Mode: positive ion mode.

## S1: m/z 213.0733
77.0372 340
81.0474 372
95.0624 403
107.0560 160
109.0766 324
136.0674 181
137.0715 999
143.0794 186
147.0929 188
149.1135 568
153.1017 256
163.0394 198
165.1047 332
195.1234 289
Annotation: Fragments with one fitting formula: 109.0766 C6H9N2+. Elutes at 227 s.

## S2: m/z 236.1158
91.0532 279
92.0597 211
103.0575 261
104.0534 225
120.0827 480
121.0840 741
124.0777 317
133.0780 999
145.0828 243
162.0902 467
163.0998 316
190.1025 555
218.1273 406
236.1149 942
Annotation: No confident match or formula. Elutes at 227 s.

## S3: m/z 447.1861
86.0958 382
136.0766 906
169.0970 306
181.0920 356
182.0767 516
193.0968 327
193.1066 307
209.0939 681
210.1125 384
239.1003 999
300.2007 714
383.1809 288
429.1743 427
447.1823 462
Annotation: Fragments with one fitting formula: 136.0766 C8H10NO+, 86.0958 C5H12N+. Possible markers: 136.0766 (tyrosine immonium), 86.0958 (leucine or isoleucine immonium). Elutes at 228 s.

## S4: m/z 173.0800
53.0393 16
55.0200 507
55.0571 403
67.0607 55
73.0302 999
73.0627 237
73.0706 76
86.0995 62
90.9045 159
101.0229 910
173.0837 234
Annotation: Tentative composition C8H13O4+. This spectrum alone may not be enough to confirm it. Much of the strong signal is not assigned to this ion. Elutes at 228 s.

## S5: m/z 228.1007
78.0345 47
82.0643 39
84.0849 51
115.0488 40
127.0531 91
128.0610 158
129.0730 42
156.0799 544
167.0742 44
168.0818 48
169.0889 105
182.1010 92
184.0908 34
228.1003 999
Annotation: Fragments with one fitting formula: 78.0345 C5H4N+. Elutes at 228 s.

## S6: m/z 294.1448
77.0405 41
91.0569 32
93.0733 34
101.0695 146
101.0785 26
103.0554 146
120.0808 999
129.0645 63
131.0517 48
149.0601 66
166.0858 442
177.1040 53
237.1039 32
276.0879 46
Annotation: Tentative composition C14H20N3O4+. Another ion of the same compound would help confirm this. Estimated probability 0.57. Elutes at 228 s.

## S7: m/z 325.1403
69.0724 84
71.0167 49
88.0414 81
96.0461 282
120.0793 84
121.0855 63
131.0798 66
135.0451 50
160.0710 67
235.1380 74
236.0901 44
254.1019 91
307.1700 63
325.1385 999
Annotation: Fragments with one fitting formula: 121.0855 C5H13O3+. Elutes at 228 s.

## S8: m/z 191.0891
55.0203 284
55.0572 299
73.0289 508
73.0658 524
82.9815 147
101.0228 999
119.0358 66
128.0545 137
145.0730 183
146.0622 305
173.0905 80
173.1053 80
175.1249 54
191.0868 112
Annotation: No annotation. Elutes at 229 s.

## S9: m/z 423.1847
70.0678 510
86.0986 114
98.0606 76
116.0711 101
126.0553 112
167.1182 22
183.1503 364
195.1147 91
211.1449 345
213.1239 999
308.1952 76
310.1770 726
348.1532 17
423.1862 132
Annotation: C17H28N4NaO7+; most likely C17H28N4O7 as [M+Na]+. No structure assigned. Another ion of the same compound would help confirm this. Estimated probability 0.81. Elutes at 230 s.

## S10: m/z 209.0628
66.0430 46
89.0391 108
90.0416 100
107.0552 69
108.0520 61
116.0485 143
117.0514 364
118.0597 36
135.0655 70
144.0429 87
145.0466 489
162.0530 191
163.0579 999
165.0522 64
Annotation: Precursor loses CH2O2 to 163.0579, CH2O2 + H2O to 145.0466. Ion formula C10H10NO4+; adduct and structure open. What was isolated is the M+1 isotope of that ion. Elutes at 230 s.

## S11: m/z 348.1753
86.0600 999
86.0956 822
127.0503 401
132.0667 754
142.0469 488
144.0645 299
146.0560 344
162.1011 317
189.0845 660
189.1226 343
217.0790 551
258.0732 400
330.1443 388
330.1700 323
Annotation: Main product ions: 189.1226 C8H17N2O3+, 146.0560 C4H8N3O3+, 132.0667 C5H10NO3+, 127.0503 C5H7N2O2+, 86.0956 C5H12N+, 86.0600 C4H8NO+. Tentative composition C14H26N3O7+. Estimated probability 0.54. Elutes at 230 s.

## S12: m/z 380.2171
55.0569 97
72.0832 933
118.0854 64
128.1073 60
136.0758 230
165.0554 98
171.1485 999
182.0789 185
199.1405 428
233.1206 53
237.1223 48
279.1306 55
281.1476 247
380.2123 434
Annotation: Fragment formulas: 182.0789 C4H12N3O5+, 171.1485 C9H19N2O+, 136.0758 C8H10NO+. [M+H]+ of C19H29N3O5; a weak lead is Val-Val-Tyr, CC(C)C(N)C(=O)NC(C(=O)NC(Cc1ccc(O)cc1)C(=O)O)C(C)C or something close to it. Elutes at 230 s.

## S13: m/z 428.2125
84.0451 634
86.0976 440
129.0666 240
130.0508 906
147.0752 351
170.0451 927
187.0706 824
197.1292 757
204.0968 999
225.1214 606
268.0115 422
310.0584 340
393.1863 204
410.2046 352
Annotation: Precursor loses H2O to 410.2046. Main product ions: 197.1292 C10H17N2O2+, 170.0451 C7H8NO4+, 130.0508 C5H8NO3+. C18H30N5O7+; most likely C18H29N5O7 as [M+H]+. No structure assigned. Class: Polypeptides. Estimated probability 0.96. Elutes at 230 s.

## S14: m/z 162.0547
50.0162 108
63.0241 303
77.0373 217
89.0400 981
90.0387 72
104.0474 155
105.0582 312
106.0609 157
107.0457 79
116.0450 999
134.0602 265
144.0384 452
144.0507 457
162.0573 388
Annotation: Precursor loses CO to 134.0602. Fragment formulas: 134.0602 C8H8NO+, 63.0241 C5H3+. Ion formula C9H8NO2+; adduct and structure open. May be an in-source fragment. Elutes at 231 s.

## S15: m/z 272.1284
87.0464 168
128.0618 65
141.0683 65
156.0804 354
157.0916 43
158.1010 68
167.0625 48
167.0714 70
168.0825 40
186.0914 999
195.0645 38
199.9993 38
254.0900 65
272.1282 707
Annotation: Ranked ion formulas (unconfirmed): C16H18NO3+ (score 0.86, explains 41%). If right, neutral C16H17NO3, [M+H]+. If C16H18NO3+: main product ions: 186.0914 C12H12NO+, 167.0714 C9H11O3+, 156.0804 C11H10N+. Elutes at 231 s.

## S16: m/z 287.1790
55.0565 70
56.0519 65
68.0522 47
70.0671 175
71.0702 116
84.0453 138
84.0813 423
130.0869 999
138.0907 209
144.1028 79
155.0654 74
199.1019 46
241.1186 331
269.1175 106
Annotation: Fragments with one fitting formula: 144.1028 C7H14NO2+, 84.0813 C5H10N+, 84.0453 C4H6NO+. Possible markers: 84.0813 (lysine or pipecolate immonium). Elutes at 231 s.

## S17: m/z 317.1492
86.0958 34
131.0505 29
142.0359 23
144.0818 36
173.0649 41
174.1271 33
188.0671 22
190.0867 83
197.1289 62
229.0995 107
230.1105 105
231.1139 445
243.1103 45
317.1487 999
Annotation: Fragments with one fitting formula: 144.0818 C10H10N+, 86.0958 C5H12N+. Elutes at 231 s.

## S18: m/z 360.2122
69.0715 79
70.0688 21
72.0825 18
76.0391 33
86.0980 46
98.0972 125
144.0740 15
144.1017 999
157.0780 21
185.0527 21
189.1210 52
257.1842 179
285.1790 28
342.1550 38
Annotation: Tentative composition C16H30N3O6+. This spectrum alone may not be enough to confirm it. Estimated probability 0.77. Elutes at 231 s.
Candidates for C16H29N3O6 [M+H]+, with the chance of each: Ile-Val-Glu, CCC(C)C(N)C(=O)NC(C(=O)NC(CCC(=O)O)C(=O)O)C(C)C 6% | Leu-Val-Glu, CC(C)CC(N)C(=O)NC(C(=O)NC(CCC(=O)O)C(=O)O)C(C)C 4% | Val-Ile-Glu, CCC(C)C(NC(=O)C(N)C(C)C)C(=O)NC(CCC(=O)O)C(=O)O 3% | other 87%

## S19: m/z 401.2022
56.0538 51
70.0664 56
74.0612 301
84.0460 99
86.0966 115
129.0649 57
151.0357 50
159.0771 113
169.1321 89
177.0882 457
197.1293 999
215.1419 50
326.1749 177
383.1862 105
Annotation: Peaks explained: 197.1293 C10H17N2O2+, 177.0882 C6H13N2O4+, 86.0966 C5H12N+, 74.0612 C3H8NO+. C17H29N4O7+; most likely C17H28N4O7 as [M+H]+. No structure assigned. Class: Polypeptides. Estimated probability 0.86. Elutes at 231 s.

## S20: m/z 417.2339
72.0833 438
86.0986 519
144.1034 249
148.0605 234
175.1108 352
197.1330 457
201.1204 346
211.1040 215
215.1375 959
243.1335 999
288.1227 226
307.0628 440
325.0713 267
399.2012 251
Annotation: Assigned ions: 288.1227 C16H18NO4+, 243.1335 C11H19N2O4+, 211.1040 C5H15N4O5+, 197.1330 C15H17+, 148.0605 C5H10NO4+, 144.1034 C7H14NO2+. Tentative composition C18H33N4O7+. Elutes at 231 s.

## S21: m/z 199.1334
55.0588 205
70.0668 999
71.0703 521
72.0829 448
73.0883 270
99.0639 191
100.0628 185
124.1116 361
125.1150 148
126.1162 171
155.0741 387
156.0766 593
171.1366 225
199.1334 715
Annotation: Unknown. Elutes at 232 s.

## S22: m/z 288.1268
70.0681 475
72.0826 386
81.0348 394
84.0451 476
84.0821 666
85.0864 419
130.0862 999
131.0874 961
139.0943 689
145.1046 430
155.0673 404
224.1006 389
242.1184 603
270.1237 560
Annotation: Fragments with one fitting formula: 84.0821 C5H10N+, 84.0451 C4H6NO+, 81.0348 C5H5O+. Possible markers: 84.0821 (lysine or pipecolate immonium), 84.0451 (glutamate or glutamine fragment). Elutes at 232 s.

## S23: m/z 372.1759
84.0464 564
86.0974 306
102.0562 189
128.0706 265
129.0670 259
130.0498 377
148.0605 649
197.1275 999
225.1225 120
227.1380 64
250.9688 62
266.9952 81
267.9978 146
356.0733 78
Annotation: Fragments: 197.1275 C10H17N2O2+, 148.0605 C5H10NO4+, 130.0498 C5H8NO3+, 86.0974 C5H12N+. C16H26N3O7+; most likely C16H25N3O7 as [M+H]+. No structure assigned. Estimated probability 0.89. Elutes at 232 s.
Candidates, with the chance of each: CC(C)CC(NC(=O)C1CCC(=O)N1)C(=O)NC(CCC(=O)O)C(=O)O as [M+H]+ (in silico) 15% | Glu-Leu-Glu, CC(C)CC(NC(=O)C(N)CCC(=O)O)C(=O)NC(CCC(=O)O)C(=O)O as [M+H-H2O]+ 10% | other 75%

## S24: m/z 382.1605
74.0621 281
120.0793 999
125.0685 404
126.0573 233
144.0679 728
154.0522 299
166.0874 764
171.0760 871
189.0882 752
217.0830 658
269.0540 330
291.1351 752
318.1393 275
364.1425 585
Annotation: Ranked ion formulas (unconfirmed): C17H24N3O7+ (score 0.13, explains 74%). Elutes at 232 s.

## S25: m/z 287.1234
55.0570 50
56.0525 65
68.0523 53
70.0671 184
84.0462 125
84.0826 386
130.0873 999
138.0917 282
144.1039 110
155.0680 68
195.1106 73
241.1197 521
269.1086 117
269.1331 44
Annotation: Precursor loses CH2O2 to 241.1197. Fragments with one fitting formula: 130.0873 C6H12NO2+. Elutes at 233 s.

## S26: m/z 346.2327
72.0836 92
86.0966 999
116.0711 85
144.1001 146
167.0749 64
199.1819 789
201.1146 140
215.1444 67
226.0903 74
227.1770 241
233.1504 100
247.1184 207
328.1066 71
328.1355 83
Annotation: Tentative composition C16H32N3O5+. Estimated probability 0.76. Elutes at 233 s.

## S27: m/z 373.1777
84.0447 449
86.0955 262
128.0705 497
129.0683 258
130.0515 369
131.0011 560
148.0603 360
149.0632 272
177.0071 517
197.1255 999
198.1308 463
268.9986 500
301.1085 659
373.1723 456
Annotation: Fragments with one fitting formula: 86.0955 C5H12N+, 84.0447 C4H6NO+. Possible markers: 86.0955 (leucine or isoleucine immonium), 84.0447 (glutamate or glutamine fragment). Elutes at 233 s.

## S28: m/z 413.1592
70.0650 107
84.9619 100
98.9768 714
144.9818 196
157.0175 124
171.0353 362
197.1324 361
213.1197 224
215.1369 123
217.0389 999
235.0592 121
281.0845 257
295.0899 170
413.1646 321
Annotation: Fragments with one fitting formula: 70.0650 C4H8N+. Elutes at 233 s.

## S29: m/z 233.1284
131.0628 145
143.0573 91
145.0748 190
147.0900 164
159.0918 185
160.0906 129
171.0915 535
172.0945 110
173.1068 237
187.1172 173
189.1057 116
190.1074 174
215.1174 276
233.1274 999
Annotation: Assigned ions: 215.1174 C13H15N2O+, 173.1068 C11H13N2+, 171.0915 C11H11N2+, 159.0918 C10H11N2+. C13H17N2O2+; most likely C13H16N2O2 as [M+H]+. No structure assigned. Elutes at 234 s.

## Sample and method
Source given for the study: vinegar
Instrument: Agilent 5977B,  TripleTOF5600
Sample metadata: material: commercial vinegar
Data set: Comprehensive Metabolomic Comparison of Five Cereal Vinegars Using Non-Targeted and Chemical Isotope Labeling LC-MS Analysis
Keywords: GC-MS, LC-MS
